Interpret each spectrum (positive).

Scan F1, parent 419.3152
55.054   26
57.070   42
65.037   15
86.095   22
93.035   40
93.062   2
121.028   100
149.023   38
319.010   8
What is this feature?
By mass alone: 57.070 C4H9+, 55.054 C4H7+. Retention time: 13.8 min.

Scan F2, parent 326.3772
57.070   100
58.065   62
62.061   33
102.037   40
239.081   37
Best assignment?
Composition C22H48N+; not identified further. A better scan would help confirm this. Retention time: 13.8 min.
Peaks: 57.070 C4H9+; 58.065 C3H8N+

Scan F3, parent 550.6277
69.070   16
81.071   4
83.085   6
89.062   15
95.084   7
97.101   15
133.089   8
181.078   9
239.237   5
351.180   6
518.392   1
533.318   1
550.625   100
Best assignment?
Best ion formula, uncertain: C38H80N+. Retention time: 13.8 min.

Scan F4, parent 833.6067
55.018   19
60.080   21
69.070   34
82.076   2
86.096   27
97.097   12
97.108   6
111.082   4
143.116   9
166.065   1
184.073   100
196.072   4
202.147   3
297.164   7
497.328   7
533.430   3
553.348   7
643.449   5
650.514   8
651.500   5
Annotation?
By mass alone: 86.096 C5H12N+, 69.070 C5H9+, 55.018 C3H3O+. Retention time: 13.9 min.

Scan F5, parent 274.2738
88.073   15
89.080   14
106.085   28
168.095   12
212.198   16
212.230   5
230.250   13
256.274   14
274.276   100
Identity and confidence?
Best ion formula, uncertain: C16H36NO2+. Retention time: 13.9 min.

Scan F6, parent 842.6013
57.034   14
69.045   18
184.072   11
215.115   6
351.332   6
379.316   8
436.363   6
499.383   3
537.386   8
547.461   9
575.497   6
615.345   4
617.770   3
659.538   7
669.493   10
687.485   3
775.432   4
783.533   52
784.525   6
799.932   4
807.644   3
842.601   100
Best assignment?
Tentatively the lipid PC O-40:6 (C48H86NO7P, [M+Na]+). A better scan would help confirm this. Retention time: 13.9 min.
Peaks: 57.034 C3H5O+; 783.533 C45H77NaO7P+ (loss of C3H9N); 784.525 C44H76NNaO7P+ (loss of C4H10); 842.601 precursor

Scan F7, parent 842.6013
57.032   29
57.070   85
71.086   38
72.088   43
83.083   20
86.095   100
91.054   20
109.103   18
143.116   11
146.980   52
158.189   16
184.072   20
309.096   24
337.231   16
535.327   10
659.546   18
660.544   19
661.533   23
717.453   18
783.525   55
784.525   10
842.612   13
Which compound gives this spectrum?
Tentatively the lipid PC O-40:6 (C48H86NO7P, [M+Na]+). A better scan would help confirm this. Retention time: 13.9 min.
Peaks: 57.070 C4H9+; 71.086 C5H11+; 86.095 C5H12N+; 91.054 C7H7+; 783.525 C45H77NaO7P+ (loss of C3H9N); 784.525 C44H76NNaO7P+ (loss of C4H10); 842.612 precursor

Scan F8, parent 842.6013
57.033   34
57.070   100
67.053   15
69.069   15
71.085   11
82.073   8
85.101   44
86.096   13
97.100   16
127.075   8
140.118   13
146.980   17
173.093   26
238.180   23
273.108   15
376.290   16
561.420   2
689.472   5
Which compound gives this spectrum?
Tentatively the lipid PC O-40:6 (C48H86NO7P, [M+Na]+). A better scan would help confirm this. Retention time: 13.9 min.
Peaks: 57.033 C3H5O+; 57.070 C4H9+; 71.085 C5H11+; 85.101 C6H13+; 86.096 C5H12N+; 127.075 C7H11O2+; 173.093 C10H14NaO+; 238.180 C14H24NO2+

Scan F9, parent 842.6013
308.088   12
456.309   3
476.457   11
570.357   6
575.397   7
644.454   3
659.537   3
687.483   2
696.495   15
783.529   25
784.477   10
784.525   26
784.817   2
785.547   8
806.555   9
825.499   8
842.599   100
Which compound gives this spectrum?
Tentatively the lipid PC O-40:6 (C48H86NO7P, [M+Na]+). A better scan would help confirm this. Retention time: 13.9 min.
Peaks: 570.357 C30H53NO7P+; 783.529 C45H77NaO7P+ (loss of C3H9N); 784.525 C44H76NNaO7P+ (loss of C4H10); 785.547 C45H79NaO7P+ (loss of C3H7N); 842.599 precursor

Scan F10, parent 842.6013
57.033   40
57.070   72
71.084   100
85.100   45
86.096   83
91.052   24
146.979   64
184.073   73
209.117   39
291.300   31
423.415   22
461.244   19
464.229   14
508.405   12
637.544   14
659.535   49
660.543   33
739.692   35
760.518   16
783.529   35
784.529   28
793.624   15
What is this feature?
Best ion formula, uncertain: C48H86NNaO7P+. A better scan would help confirm this. Retention time: 13.9 min.
Peaks: 57.033 C3H5O+; 57.070 C4H9+; 85.100 C6H13+; 86.096 C5H12N+; 209.117 C12H17O3+; 464.229 C23H38NaO6P+•; 660.543 C39H76NNaO3P+ (loss of C9H10O4); 783.529 C45H77NaO7P+ (loss of C3H9N); 784.529 C44H76NNaO7P+ (loss of C4H10)

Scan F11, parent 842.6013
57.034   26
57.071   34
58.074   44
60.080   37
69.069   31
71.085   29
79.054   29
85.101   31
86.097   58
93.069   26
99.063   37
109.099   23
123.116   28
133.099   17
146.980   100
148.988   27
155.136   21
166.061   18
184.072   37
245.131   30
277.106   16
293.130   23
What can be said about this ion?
Best ion formula, uncertain: C48H86NNaO7P+. A better scan would help confirm this. Retention time: 13.9 min.
Peaks: 57.034 C3H5O+; 57.071 C4H9+; 60.080 C3H10N+; 69.069 C5H9+; 71.085 C5H11+; 79.054 C6H7+; 85.101 C6H13+; 86.097 C5H12N+

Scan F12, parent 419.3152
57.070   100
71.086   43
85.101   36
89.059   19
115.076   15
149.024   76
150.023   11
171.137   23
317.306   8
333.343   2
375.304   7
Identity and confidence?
By mass alone: 89.059 C4H9O2+, 85.101 C6H13+, 71.086 C5H11+, 57.070 C4H9+. Possible markers: 89.059 (polyethylene glycol unit). Retention time: 13.9 min.

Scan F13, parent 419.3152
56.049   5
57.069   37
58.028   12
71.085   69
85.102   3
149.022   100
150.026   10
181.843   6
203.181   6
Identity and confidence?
By mass alone: 71.085 C5H11+, 58.028 C2H4NO+, 57.069 C4H9+. Retention time: 13.9 min.

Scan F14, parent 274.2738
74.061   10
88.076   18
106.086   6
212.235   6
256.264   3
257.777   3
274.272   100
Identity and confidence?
By mass alone: 106.086 C4H12NO2+, 88.076 C4H10NO+. Retention time: 13.9 min.

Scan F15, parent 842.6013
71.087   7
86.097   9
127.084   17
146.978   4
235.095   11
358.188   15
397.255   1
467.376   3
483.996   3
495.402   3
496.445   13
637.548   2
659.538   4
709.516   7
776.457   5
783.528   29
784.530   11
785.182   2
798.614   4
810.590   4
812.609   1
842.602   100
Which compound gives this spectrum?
Probably PC O-40:6, C48H86NO7P, as [M+Na]+. Retention time: 13.9 min.
Peaks: 86.097 C5H12N+; 235.095 C11H16NaO4+; 783.528 C45H77NaO7P+ (loss of C3H9N); 798.614 C47H86NNaO5P+ (loss of CO2); 842.602 precursor

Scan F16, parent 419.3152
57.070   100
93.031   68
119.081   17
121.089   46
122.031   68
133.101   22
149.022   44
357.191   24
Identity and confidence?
Composition C26H43O4+; not identified further. A better scan would help confirm this. Much of the strong signal is not assigned to this ion. Retention time: 14.0 min.

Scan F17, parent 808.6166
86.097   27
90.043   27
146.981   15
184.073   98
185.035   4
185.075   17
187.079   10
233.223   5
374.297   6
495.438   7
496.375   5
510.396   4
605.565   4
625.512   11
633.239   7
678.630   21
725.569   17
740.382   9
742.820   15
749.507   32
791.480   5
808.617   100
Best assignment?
Best ion formula, uncertain: C47H87NO7P+. Retention time: 14.0 min.
Peaks: 86.097 C5H12N+; 495.438 C31H59O4+; 496.375 C25H55NO6P+; 808.617 precursor

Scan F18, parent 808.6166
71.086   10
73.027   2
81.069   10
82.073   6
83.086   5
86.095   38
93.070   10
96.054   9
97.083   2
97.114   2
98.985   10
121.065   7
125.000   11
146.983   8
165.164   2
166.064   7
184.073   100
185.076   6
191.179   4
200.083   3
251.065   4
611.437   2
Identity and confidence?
Best ion formula, uncertain: C47H87NO7P+. Retention time: 14.0 min.
Peaks: 71.086 C5H11+; 81.069 C6H9+; 83.086 C6H11+; 93.070 C7H9+; 98.985 H4O4P+; 121.065 C8H9O+; 125.000 C2H6O4P+; 191.179 C14H23+

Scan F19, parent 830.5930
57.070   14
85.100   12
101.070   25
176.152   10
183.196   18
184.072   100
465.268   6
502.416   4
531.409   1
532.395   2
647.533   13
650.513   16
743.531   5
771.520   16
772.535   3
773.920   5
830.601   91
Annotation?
Neutral losses: C3H9N to 771.520. By mass alone: 85.100 C6H13+, 57.070 C4H9+. Retention time: 14.0 min.

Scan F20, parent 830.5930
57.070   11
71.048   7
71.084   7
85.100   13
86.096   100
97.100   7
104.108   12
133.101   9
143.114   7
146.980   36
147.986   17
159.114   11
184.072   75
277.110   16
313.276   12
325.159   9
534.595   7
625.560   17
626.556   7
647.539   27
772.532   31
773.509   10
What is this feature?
Best ion formula, uncertain: C45H85NO10P+. Retention time: 14.0 min.
Peaks: 57.070 C4H9+; 71.048 C4H7O+; 85.100 C6H13+; 86.096 C5H12N+; 104.108 C5H14NO+; 133.101 C10H13+; 146.980 C3HNO6+•; 277.110 C18H15NO2+•; 313.276 C22H35N+•; 325.159 C24H21O+; 534.595 C37H76N+

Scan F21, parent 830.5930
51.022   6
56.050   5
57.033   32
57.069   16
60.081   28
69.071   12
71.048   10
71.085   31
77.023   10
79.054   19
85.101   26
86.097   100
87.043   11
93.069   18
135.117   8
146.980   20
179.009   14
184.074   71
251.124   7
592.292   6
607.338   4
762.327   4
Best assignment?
Best ion formula, uncertain: C45H85NO10P+. Retention time: 14.0 min.
Peaks: 56.050 C3H6N+; 57.033 C3H5O+; 57.069 C4H9+; 60.081 C3H10N+; 69.071 C5H9+; 71.048 C4H7O+; 71.085 C5H11+; 77.023 C2H5O3+; 79.054 C6H7+; 85.101 C6H13+; 86.097 C5H12N+; 93.069 C7H9+; 135.117 C10H15+; 146.980 C3HNO6+•

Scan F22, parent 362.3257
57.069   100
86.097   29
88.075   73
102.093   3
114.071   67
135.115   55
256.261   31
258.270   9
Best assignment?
Best ion formula, uncertain: C20H44NO4+. Retention time: 14.0 min.
Peaks: 57.069 C4H9+; 86.097 C5H12N+; 88.075 C4H10NO+

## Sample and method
Source: Tunicata
Instrument: 6545 Q-TOF LC/MS
Preparation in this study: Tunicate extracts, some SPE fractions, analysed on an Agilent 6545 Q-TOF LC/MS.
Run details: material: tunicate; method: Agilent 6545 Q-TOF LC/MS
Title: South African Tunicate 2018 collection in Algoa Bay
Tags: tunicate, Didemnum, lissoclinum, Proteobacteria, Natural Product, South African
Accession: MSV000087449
